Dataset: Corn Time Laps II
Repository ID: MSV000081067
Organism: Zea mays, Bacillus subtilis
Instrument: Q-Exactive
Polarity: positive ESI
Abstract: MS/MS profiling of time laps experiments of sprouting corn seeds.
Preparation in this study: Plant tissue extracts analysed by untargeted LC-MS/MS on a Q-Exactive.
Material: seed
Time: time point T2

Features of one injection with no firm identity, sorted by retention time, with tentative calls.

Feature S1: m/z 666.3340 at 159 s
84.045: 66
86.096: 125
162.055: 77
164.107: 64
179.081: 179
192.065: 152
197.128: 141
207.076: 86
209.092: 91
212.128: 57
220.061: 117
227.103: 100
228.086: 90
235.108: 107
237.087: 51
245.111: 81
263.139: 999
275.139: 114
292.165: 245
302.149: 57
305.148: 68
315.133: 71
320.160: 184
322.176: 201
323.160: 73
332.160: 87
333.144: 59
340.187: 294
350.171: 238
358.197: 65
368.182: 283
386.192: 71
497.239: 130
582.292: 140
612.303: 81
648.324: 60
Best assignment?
Best ion formula, uncertain: C31H48N5O11+. A better scan would help confirm this. (p = 0.73).
Peaks: 648.324 C31H46N5O10+ loss of H2O; 612.303 C31H42N5O8+ loss of 3 H2O; 497.239 C25H37O10+ loss of C6H11N5O; 386.192 C17H28N3O7+; 368.182 C17H26N3O6+; 358.197 C16H28N3O6+; 350.171 C17H24N3O5+; 340.187 C16H26N3O5+; 333.144 C17H21N2O5+; 332.160 C17H22N3O4+; 323.160 C16H23N2O5+; 322.176 C16H24N3O4+; 320.160 C16H22N3O4+; 302.149 C16H20N3O3+; 292.165 C15H22N3O3+; 275.139 C15H19N2O3+; 263.139 C14H19N2O3+; 245.111 C5H17N4O7+; 237.087 C11H13N2O4+; 235.108 C12H15N2O3+; 228.086 C10H14NO5+; 227.103 C10H15N2O4+; 212.128 C11H18NO3+; 209.092 C10H13N2O3+; 207.076 C10H11N2O3+; 197.128 C10H17N2O2+; 192.065 C10H10NO3+; 179.081 C9H11N2O2+; 164.107 C10H14NO+; 162.055 C9H8NO2+; 86.096 C5H12N+; 84.045 C4H6NO+

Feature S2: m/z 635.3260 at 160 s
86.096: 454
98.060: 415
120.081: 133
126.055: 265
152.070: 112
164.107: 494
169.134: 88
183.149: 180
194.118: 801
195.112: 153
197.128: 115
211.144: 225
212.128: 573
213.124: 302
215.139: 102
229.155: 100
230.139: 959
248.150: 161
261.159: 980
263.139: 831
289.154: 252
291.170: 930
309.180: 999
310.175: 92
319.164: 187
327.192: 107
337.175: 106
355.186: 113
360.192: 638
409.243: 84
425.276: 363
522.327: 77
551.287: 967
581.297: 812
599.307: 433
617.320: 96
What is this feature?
Precursor loses 2 H2O to 599.307, 3 H2O to 581.297. Fragments with one fitting formula: 120.081 C8H10N+, 86.096 C5H12N+.

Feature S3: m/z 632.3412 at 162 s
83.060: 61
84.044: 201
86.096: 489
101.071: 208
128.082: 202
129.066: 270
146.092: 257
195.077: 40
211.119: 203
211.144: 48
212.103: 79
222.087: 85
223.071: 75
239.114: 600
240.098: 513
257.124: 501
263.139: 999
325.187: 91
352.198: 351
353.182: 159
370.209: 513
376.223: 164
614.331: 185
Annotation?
Likely formula C30H45N7O8 ([M+H]+, ion C30H46N7O8+). Likely class: Polypeptides. (p = 0.83).
Peaks: 614.331 C30H44N7O7+ loss of H2O; 370.209 C16H28N5O5+; 353.182 C16H25N4O5+; 263.139 C14H19N2O3+; 222.087 C10H12N3O3+; 212.103 C9H14N3O3+; 211.144 C11H19N2O2+; 195.077 C9H11N2O3+; 146.092 C5H12N3O2+; 129.066 C5H9N2O2+; 128.082 C5H10N3O+; 101.071 C4H9N2O+; 86.096 C5H12N+; 84.044 C4H6NO+; 83.060 C4H7N2+

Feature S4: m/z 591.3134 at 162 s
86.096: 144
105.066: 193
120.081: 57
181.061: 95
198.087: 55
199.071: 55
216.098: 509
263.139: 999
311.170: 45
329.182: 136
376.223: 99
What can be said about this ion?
Likely formula C28H42N6O8 ([M+H]+, ion C28H43N6O8+). A better scan would help confirm this. (p = 0.92).
Peaks: 376.223 C20H30N3O4+; 329.182 C14H25N4O5+; 263.139 C14H19N2O3+; 216.098 C8H14N3O4+; 199.071 C8H11N2O4+; 198.087 C8H12N3O3+; 181.061 C8H9N2O3+; 120.081 C8H10N+; 105.066 C3H9N2O2+; 86.096 C5H12N+

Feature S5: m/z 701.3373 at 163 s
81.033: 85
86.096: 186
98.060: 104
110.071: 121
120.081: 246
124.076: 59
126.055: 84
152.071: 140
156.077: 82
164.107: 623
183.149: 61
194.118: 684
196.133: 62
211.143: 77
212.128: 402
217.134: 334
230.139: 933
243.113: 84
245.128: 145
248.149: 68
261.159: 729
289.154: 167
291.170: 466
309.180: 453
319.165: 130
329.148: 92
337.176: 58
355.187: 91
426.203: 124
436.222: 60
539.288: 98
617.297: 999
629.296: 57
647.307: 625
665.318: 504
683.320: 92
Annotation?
Precursor loses 2 H2O to 665.318, 3 H2O to 647.307. Fragments with one fitting formula: 120.081 C8H10N+, 86.096 C5H12N+.

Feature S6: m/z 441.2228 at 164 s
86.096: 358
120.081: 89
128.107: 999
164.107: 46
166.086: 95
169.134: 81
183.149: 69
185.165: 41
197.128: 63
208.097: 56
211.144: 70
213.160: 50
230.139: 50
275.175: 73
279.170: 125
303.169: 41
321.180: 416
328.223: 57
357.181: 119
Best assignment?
Likely formula C21H32N2O8 ([M+H]+, ion C21H33N2O8+). Likely class: Carboxylic acids and derivatives. (p = 0.89).
Candidates for C21H32N2O8 [M+H]+, with the chance of each: CC(C)CC(NC1OC(CO)C(O)C(O)C1O)C(=O)NC(Cc1ccccc1)C(=O)O (in silico) 0.11; none of these 0.89
Peaks: 357.181 C20H25N2O4+ loss of CH8O4; 321.180 C17H25N2O4+ loss of C4H8O4; 303.169 C17H23N2O3+ loss of C4H10O5; 279.170 C15H23N2O3+ loss of C6H10O5; 275.175 C16H23N2O2+ loss of C5H10O6; 230.139 C11H20NO4+; 213.160 C11H21N2O2+; 211.144 C11H19N2O2+; 208.097 C11H14NO3+; 197.128 C10H17N2O2+; 185.165 C10H21N2O+; 183.149 C10H19N2O+; 169.134 C9H17N2O+; 166.086 C9H12NO2+; 164.107 C10H14NO+; 128.107 C7H14NO+; 120.081 C8H10N+; 86.096 C5H12N+

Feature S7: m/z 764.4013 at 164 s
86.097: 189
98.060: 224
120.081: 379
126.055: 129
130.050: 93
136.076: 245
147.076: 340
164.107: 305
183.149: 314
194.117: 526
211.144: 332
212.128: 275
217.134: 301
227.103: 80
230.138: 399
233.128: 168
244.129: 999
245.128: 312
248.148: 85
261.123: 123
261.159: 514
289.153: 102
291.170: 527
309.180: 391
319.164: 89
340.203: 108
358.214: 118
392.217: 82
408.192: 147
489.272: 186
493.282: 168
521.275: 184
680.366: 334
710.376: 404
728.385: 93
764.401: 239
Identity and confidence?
Fragments with one fitting formula: 147.076 C5H11N2O3+, 130.050 C5H8NO3+, 120.081 C8H10N+, 86.097 C5H12N+.

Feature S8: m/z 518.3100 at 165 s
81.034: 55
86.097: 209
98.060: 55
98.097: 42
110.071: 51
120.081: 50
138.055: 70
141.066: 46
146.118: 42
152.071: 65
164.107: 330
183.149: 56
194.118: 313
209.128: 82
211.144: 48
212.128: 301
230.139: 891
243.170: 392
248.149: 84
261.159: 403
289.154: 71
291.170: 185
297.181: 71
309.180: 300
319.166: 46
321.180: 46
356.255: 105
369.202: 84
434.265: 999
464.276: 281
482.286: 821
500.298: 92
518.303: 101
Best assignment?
Precursor loses C6H10O5 to 356.255. Fragments with one fitting formula: 120.081 C8H10N+, 86.097 C5H12N+.

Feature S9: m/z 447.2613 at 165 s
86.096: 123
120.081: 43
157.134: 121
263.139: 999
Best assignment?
Likely formula C23H34N4O5 ([M+H]+, ion C23H35N4O5+). A better scan would help confirm this. (p = 0.83).
Peaks: 263.139 C14H19N2O3+ loss of C9H16N2O2; 157.134 C8H17N2O+; 120.081 C8H10N+; 86.096 C5H12N+

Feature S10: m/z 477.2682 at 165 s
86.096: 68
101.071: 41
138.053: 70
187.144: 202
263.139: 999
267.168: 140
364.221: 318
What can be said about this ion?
Likely formula C24H36N4O6 ([M+H]+, ion C24H37N4O6+). (p = 0.89).
Candidates for C24H36N4O6 [M+H]+, with the chance of each: CCC(C)C(NC(=O)C(N)C(C)O)C(=O)N1CCCC1C(=O)NC(Cc1ccccc1)C(=O)O (in silico) 0.12; CC(C)CC(NC(=O)C(N)C(C)O)C(=O)N1CCCC1C(=O)NC(Cc1ccccc1)C(=O)O (in silico) 0.07; none of these 0.81
Peaks: 364.221 C19H30N3O4+ loss of C5H7NO2; 263.139 C14H19N2O3+; 187.144 C9H19N2O2+; 101.071 C4H9N2O+; 86.096 C5H12N+

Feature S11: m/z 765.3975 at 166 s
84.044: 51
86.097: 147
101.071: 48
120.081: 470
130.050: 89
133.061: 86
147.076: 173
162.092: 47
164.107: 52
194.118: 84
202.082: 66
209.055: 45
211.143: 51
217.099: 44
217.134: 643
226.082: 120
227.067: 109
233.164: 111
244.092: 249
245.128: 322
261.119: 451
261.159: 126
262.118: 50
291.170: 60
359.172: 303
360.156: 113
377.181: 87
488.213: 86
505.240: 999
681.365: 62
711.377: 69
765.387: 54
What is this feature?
Best ion formula, uncertain: C38H53N8O9+. A better scan would help confirm this. (p = 0.64).
Peaks: 765.387 C38H53N8O9+ precursor; 291.170 C16H23N2O3+; 262.118 C13H16N3O3+; 261.159 C15H21N2O2+; 245.128 C14H17N2O2+; 244.092 C9H14N3O5+; 233.164 C14H21N2O+; 217.134 C13H17N2O+; 217.099 C12H13N2O2+; 211.143 C11H19N2O2+; 209.055 C9H9N2O4+; 194.118 C11H16NO2+; 164.107 C10H14NO+; 162.092 C10H12NO+; 147.076 C5H11N2O3+; 133.061 C4H9N2O3+; 130.050 C5H8NO3+; 120.081 C8H10N+; 101.071 C4H9N2O+; 86.097 C5H12N+; 84.044 C4H6NO+

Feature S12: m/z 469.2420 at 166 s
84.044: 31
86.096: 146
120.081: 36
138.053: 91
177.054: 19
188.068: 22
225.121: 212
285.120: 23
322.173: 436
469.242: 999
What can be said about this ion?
Likely formula C23H34N4O5 ([M+Na]+, ion C23H34N4NaO5+). Likely class: Polypeptides. (p = 0.82).
Peaks: 469.242 C23H34N4NaO5+ precursor; 322.173 C14H25N3NaO4+ loss of C9H9NO; 188.068 C9H11NNaO2+; 177.054 C10H9O3+; 138.053 C5H9NNaO2+; 120.081 C8H10N+; 86.096 C5H12N+; 84.044 C4H6NO+

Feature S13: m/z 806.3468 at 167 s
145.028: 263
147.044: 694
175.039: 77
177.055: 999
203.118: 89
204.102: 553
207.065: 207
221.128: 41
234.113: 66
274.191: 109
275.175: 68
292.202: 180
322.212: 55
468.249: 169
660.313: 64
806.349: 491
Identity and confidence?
Likely formula C42H51N3O13 ([M+H]+, ion C42H52N3O13+). (p = 0.87).
Peaks: 806.349 C42H52N3O13+ precursor; 468.249 C26H34N3O5+; 322.212 C17H28N3O3+; 292.202 C16H26N3O2+; 275.175 C16H23N2O2+; 274.191 C16H24N3O+; 234.113 C13H16NO3+; 221.128 C12H17N2O2+; 207.065 C11H11O4+; 204.102 C12H14NO2+; 203.118 C12H15N2O+; 177.055 C10H9O3+; 175.039 C10H7O3+; 147.044 C9H7O2+; 145.028 C9H5O2+

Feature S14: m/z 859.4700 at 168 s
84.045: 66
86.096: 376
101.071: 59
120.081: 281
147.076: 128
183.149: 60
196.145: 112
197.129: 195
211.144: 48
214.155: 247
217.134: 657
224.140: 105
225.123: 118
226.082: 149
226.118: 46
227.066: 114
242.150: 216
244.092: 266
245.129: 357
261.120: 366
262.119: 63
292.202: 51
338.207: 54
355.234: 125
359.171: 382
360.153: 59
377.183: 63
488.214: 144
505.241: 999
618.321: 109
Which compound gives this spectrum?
Likely formula C40H62N10O11 ([M+H]+, ion C40H63N10O11+). (p = 0.84).
Peaks: 292.202 C16H26N3O2+; 262.119 C13H16N3O3+; 245.129 C14H17N2O2+; 242.150 C11H20N3O3+; 225.123 C11H17N2O3+; 224.140 C11H18N3O2+; 217.134 C13H17N2O+; 214.155 C10H20N3O2+; 211.144 C11H19N2O2+; 197.129 C10H17N2O2+; 196.145 C10H18N3O+; 183.149 C10H19N2O+; 147.076 C5H11N2O3+; 120.081 C8H10N+; 101.071 C4H9N2O+; 86.096 C5H12N+; 84.045 C4H6NO+

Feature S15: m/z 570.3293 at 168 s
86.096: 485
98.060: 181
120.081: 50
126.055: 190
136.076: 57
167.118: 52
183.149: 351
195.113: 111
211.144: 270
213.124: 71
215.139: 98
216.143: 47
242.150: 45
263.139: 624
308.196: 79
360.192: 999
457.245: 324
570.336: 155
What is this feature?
Likely formula C30H43N5O6 ([M+H]+, ion C30H44N5O6+). (p = 0.89).
Candidates for C30H43N5O6 [M+H]+, with the chance of each: CC(C)CC(N)C(=O)N1CCCC1C(=O)N1CCCC1C(=O)N1CCCC1C(=O)NC(Cc1ccccc1)C(=O)O 0.30; CCC(C)C(N)C(=O)N1CCCC1C(=O)N1CCCC1C(=O)N1CCCC1C(=O)NC(Cc1ccccc1)C(=O)O (in silico) 0.07; none of these 0.63
Peaks: 457.245 C24H33N4O5+ loss of C6H11NO; 360.192 C19H26N3O4+; 308.196 C16H26N3O3+; 263.139 C14H19N2O3+; 242.150 C11H20N3O3+; 215.139 C10H19N2O3+; 213.124 C10H17N2O3+; 211.144 C11H19N2O2+; 195.113 C10H15N2O2+; 183.149 C10H19N2O+; 167.118 C9H15N2O+; 136.076 C8H10NO+; 126.055 C6H8NO2+; 120.081 C8H10N+; 98.060 C5H8NO+; 86.096 C5H12N+
